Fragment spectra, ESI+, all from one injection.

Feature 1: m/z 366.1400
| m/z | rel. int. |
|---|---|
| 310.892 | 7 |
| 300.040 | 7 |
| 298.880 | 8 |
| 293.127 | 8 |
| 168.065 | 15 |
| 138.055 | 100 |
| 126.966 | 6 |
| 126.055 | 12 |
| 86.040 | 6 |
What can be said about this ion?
[M+H-H2O]+ of C14H25NO11; a weak lead is Gal.beta.1-4GlcNAc, CC(=O)NC1C(O)OC(CO)C(OC2OC(CO)C(O)C(O)C2O)C1O or something close to it. Class: Organooxygen compounds. Estimated probability 0.63. It comes off at 6.1 min.
Candidates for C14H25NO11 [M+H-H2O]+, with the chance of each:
- Gal.beta.1-4GlcNAc, CC(=O)NC1C(O)OC(CO)C(OC2OC(CO)C(O)C(O)C2O)C1O: 0.63
- Glycan Lacto-N-biose, CC(=O)NC1C(O)OC(CO)C(O)C1OC1OC(CO)C(O)C(O)C1O: 0.06
- none of these: 0.31
Peak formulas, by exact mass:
- m/z 126.055 C6H8NO2+
- m/z 138.055 C7H8NO2+
- m/z 168.065 C8H10NO3+ loss of C6H14O7

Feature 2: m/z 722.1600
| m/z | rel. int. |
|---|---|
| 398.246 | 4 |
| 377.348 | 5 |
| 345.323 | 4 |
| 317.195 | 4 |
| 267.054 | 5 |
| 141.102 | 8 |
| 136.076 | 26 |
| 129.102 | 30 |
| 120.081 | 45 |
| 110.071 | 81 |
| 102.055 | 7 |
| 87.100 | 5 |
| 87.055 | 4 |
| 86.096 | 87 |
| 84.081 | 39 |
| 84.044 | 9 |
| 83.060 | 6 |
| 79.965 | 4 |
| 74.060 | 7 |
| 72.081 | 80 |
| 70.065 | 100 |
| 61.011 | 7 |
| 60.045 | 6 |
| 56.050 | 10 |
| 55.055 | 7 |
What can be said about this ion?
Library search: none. No confident formula. By mass alone: 141.102 C7H13N2O+, 136.076 C8H10NO+, 129.102 C6H13N2O+, 120.081 C8H10N+, 110.071 C5H8N3+, 102.055 C4H8NO2+, 86.096 C5H12N+, 84.081 C5H10N+, 84.044 C4H6NO+, 83.060 C4H7N2+, 74.060 C3H8NO+, 72.081 C4H10N+, 70.065 C4H8N+, 60.045 C2H6NO+, 56.050 C3H6N+, 55.055 C4H7+. Possible markers: 136.076 (tyrosine immonium), 120.081 (phenylalanine immonium), 110.071 (histidine immonium). It comes off at 5.0 min.

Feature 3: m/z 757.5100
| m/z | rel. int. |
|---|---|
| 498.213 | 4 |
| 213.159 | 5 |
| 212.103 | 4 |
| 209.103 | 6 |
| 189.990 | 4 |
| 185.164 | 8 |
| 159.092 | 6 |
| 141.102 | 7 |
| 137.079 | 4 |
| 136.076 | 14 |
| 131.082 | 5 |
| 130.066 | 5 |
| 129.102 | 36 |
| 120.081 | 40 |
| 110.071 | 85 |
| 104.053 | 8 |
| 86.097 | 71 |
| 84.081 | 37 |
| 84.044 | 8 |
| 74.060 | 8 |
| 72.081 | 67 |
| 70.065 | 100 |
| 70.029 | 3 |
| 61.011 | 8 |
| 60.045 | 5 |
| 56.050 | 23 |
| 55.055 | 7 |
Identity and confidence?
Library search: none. No confident formula. By mass alone: 141.102 C7H13N2O+, 136.076 C8H10NO+, 129.102 C6H13N2O+, 120.081 C8H10N+, 110.071 C5H8N3+, 86.097 C5H12N+, 84.081 C5H10N+, 84.044 C4H6NO+, 74.060 C3H8NO+, 72.081 C4H10N+, 70.065 C4H8N+, 60.045 C2H6NO+, 56.050 C3H6N+, 55.055 C4H7+. Possible markers: 120.081 (phenylalanine immonium), 110.071 (histidine immonium), 86.097 (leucine or isoleucine immonium). It comes off at 5.0 min.

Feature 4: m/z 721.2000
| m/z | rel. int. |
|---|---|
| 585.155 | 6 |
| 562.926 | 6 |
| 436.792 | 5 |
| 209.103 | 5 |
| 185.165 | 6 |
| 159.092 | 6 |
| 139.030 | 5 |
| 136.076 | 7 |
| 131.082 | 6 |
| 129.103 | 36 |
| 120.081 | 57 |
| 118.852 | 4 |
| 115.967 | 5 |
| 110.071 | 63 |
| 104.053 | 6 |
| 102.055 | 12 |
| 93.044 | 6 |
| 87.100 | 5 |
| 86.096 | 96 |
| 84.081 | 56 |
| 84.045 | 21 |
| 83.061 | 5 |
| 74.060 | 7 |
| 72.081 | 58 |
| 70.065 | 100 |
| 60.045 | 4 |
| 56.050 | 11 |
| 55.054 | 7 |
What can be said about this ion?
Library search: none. No confident formula. By mass alone: 136.076 C8H10NO+, 131.082 C5H11N2O2+, 129.103 C6H13N2O+, 120.081 C8H10N+, 110.071 C5H8N3+, 102.055 C4H8NO2+, 93.044 C5H5N2+, 86.096 C5H12N+, 84.081 C5H10N+, 84.045 C4H6NO+, 83.061 C4H7N2+, 74.060 C3H8NO+, 72.081 C4H10N+, 70.065 C4H8N+, 56.050 C3H6N+, 55.054 C4H7+. Possible markers: 120.081 (phenylalanine immonium), 110.071 (histidine immonium), 86.096 (leucine or isoleucine immonium). It comes off at 5.3 min.

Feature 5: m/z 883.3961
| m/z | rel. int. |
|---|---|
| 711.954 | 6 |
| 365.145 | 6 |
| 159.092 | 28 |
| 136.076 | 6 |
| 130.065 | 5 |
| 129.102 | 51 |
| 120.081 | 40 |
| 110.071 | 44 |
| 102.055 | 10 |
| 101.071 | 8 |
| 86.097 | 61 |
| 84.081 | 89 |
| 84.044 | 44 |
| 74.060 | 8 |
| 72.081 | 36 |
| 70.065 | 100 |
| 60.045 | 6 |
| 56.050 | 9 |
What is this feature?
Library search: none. No confident formula. By mass alone: 159.092 C10H11N2+, 136.076 C8H10NO+, 129.102 C6H13N2O+, 120.081 C8H10N+, 110.071 C5H8N3+, 102.055 C4H8NO2+, 101.071 C4H9N2O+, 86.097 C5H12N+, 84.081 C5H10N+, 84.044 C4H6NO+, 74.060 C3H8NO+, 72.081 C4H10N+, 70.065 C4H8N+, 60.045 C2H6NO+, 56.050 C3H6N+. Possible markers: 159.092 (tryptophan immonium), 120.081 (phenylalanine immonium), 110.071 (histidine immonium). It comes off at 5.1 min.

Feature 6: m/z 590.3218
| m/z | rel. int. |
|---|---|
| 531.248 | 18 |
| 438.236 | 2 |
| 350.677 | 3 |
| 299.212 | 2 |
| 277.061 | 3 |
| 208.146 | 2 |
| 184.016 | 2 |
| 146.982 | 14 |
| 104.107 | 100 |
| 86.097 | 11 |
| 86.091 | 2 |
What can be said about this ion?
A weak lead: LPC 22:6, C30H50NO7P, [M+Na]+. Estimated probability 0.60. It comes off at 6.0 min.
Peak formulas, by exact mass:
- m/z 86.097 C5H12N+
- m/z 104.107 C5H14NO+
- m/z 146.982 C2H5NaO4P+
- m/z 531.248 C27H41NaO7P+ loss of C3H9N

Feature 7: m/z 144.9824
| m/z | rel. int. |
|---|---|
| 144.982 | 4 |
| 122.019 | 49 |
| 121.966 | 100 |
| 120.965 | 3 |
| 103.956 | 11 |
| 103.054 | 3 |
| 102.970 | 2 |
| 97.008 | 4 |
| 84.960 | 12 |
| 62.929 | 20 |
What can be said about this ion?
Likely inorganic or metal-containing ion. Estimated probability 0.80. It comes off at 5.2 min.

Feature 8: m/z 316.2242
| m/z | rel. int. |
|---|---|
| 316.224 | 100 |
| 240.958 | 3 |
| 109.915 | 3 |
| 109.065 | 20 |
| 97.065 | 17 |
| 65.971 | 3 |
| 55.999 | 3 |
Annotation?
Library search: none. No confident formula. By mass alone: 109.065 C7H9O+, 97.065 C6H9O+. It comes off at 5.9 min.

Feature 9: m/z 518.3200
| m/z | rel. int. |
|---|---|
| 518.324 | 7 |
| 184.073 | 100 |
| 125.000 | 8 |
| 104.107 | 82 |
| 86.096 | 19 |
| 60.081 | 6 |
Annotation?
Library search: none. Candidate ion formulas, none certain: C24H50NNaO7P+ (score 0.61, explains 86%). If right, neutral C24H50NO7P, [M+Na]+. If C24H50NNaO7P+: main product ions: 104.107 C5H14NO+, 86.096 C5H12N+, 60.081 C3H10N+. It comes off at 5.7 min.

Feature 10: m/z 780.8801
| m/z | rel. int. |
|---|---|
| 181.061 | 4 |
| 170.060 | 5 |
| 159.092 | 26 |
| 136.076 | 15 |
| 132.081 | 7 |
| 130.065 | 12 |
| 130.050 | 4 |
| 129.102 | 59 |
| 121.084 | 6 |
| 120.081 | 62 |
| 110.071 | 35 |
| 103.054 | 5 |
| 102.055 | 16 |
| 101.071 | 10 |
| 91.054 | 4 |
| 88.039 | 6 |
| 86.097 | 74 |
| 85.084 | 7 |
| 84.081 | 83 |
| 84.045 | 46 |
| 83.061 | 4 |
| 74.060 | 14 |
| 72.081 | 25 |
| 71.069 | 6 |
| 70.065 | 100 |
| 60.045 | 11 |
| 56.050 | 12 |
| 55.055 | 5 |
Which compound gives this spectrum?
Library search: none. No confident formula. By mass alone: 159.092 C10H11N2+, 136.076 C8H10NO+, 132.081 C9H10N+, 130.065 C9H8N+, 129.102 C6H13N2O+, 120.081 C8H10N+, 110.071 C5H8N3+, 102.055 C4H8NO2+, 101.071 C4H9N2O+, 88.039 C3H6NO2+, 86.097 C5H12N+, 84.081 C5H10N+, 84.045 C4H6NO+, 74.060 C3H8NO+, 72.081 C4H10N+, 70.065 C4H8N+, 60.045 C2H6NO+, 56.050 C3H6N+. Possible markers: 159.092 (tryptophan immonium), 136.076 (tyrosine immonium), 120.081 (phenylalanine immonium). It comes off at 5.2 min.

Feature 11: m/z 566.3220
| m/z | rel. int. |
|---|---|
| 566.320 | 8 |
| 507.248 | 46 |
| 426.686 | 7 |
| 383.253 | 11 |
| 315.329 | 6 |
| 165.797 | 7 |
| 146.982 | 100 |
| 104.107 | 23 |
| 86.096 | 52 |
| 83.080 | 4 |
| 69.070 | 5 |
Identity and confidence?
Ion C28H50NNaO7P+, likely [M+Na]+ of C28H50NO7P; structure open. Class: Glycerophospholipids. Estimated probability 0.98. It comes off at 5.9 min.
Peak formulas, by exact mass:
- m/z 69.070 C5H9+
- m/z 86.096 C5H12N+
- m/z 104.107 C5H14NO+
- m/z 146.982 C2H5NaO4P+
- m/z 507.248 C25H41NaO7P+ loss of C3H9N
- m/z 566.320 C28H50NNaO7P+ precursor

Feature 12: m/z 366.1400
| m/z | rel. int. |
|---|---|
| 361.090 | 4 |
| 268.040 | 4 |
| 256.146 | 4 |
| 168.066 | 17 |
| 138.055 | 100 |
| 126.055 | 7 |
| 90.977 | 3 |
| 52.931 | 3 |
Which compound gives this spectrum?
[M+H-H2O]+ of C14H25NO11; a weak lead is Gal.beta.1-4GlcNAc, CC(=O)NC1C(O)OC(CO)C(OC2OC(CO)C(O)C(O)C2O)C1O or something close to it. Class: Organooxygen compounds. Estimated probability 0.64. It comes off at 5.5 min.
Candidates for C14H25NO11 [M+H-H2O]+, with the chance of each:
- Gal.beta.1-4GlcNAc, CC(=O)NC1C(O)OC(CO)C(OC2OC(CO)C(O)C(O)C2O)C1O: 0.64
- Glycan Lacto-N-biose, CC(=O)NC1C(O)OC(CO)C(O)C1OC1OC(CO)C(O)C(O)C1O: 0.06
- none of these: 0.30
Peak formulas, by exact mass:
- m/z 126.055 C6H8NO2+
- m/z 138.055 C7H8NO2+
- m/z 168.066 C8H10NO3+ loss of C6H14O7

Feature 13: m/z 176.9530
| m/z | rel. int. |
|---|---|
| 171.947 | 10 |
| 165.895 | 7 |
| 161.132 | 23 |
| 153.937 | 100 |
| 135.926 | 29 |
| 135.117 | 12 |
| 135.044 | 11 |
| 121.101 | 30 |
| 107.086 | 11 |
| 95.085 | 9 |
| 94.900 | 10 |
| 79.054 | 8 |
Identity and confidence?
Likely inorganic or metal-containing ion. Estimated probability 0.80. It comes off at 7.8 min.

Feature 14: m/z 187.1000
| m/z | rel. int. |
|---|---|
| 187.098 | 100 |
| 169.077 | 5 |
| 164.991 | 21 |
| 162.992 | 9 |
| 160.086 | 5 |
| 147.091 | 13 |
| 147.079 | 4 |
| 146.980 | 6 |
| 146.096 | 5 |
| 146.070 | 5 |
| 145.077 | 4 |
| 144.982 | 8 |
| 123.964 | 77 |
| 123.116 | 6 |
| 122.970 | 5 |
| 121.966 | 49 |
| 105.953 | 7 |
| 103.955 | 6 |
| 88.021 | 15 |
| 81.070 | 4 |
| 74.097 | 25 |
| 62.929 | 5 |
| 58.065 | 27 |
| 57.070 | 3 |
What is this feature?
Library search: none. No confident formula. By mass alone: 146.096 C10H12N+, 123.116 C9H15+, 74.097 C4H12N+, 58.065 C3H8N+. It comes off at 11.8 min.

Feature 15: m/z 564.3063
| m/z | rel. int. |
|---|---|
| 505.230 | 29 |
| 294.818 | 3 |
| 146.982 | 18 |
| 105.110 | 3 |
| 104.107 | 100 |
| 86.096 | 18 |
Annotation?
A weak lead: LPC 20:5, C28H48NO7P, [M+Na]+. Estimated probability 0.51. It comes off at 5.7 min.
Peak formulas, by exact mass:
- m/z 86.096 C5H12N+
- m/z 104.107 C5H14NO+
- m/z 146.982 C2H5NaO4P+
- m/z 505.230 C25H39NaO7P+ loss of C3H9N

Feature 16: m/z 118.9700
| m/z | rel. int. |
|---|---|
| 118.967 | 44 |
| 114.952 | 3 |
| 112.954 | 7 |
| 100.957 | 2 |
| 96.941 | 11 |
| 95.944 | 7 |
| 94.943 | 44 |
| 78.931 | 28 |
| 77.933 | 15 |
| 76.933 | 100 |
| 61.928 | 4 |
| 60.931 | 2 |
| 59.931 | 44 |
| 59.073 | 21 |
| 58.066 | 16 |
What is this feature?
Likely inorganic or metal-containing ion. Estimated probability 0.80. It comes off at 11.9 min.

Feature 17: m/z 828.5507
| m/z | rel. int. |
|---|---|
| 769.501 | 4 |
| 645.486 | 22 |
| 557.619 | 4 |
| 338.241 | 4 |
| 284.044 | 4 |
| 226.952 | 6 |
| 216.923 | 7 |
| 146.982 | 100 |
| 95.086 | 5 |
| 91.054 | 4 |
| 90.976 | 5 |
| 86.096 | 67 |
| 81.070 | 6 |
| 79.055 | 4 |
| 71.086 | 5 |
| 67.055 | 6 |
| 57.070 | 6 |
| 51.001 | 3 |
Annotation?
Ion C46H80NNaO8P+, likely [M+Na]+ of C46H80NO8P; structure open. Class: Glycerophospholipids. Estimated probability 0.80. It comes off at 11.8 min.
Peak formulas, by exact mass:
- m/z 57.070 C4H9+
- m/z 67.055 C5H7+
- m/z 71.086 C5H11+
- m/z 81.070 C6H9+
- m/z 86.096 C5H12N+
- m/z 91.054 C7H7+
- m/z 95.086 C7H11+
- m/z 146.982 C2H5NaO4P+
- m/z 284.044 C13H12NNaO3P+

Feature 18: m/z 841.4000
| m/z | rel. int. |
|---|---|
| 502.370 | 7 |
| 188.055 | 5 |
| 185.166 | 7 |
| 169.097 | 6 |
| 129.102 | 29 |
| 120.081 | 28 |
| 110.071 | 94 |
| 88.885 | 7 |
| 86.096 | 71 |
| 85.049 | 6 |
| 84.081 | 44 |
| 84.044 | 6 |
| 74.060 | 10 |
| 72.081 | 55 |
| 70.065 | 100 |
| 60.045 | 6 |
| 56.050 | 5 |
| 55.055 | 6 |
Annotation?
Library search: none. No confident formula. By mass alone: 169.097 C8H13N2O2+, 129.102 C6H13N2O+, 120.081 C8H10N+, 110.071 C5H8N3+, 86.096 C5H12N+, 84.081 C5H10N+, 84.044 C4H6NO+, 74.060 C3H8NO+, 72.081 C4H10N+, 70.065 C4H8N+, 60.045 C2H6NO+, 56.050 C3H6N+. Possible markers: 120.081 (phenylalanine immonium), 110.071 (histidine immonium), 86.096 (leucine or isoleucine immonium). It comes off at 5.1 min.

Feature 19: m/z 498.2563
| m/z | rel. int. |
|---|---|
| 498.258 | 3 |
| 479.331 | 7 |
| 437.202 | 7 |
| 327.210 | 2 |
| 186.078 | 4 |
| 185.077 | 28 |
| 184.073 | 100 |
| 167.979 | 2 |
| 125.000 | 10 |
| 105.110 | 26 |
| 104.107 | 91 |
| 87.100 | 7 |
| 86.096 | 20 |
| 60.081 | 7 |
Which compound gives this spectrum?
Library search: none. No confident formula. By mass alone: 104.107 C5H14NO+, 86.096 C5H12N+, 60.081 C3H10N+. Possible markers: 104.107 (choline). It comes off at 6.2 min.

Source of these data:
Species: Homo sapiens
Acquired on: Q Exactive
Method: C18 positive mode Q Exactive
Material: blood plasma
Time: Visit1
Extract: methanol-water (4:1)
Clinical group: sleep deprivation
Sampling clock time: 23:15
Project: ONR Primary - Human-Plasma
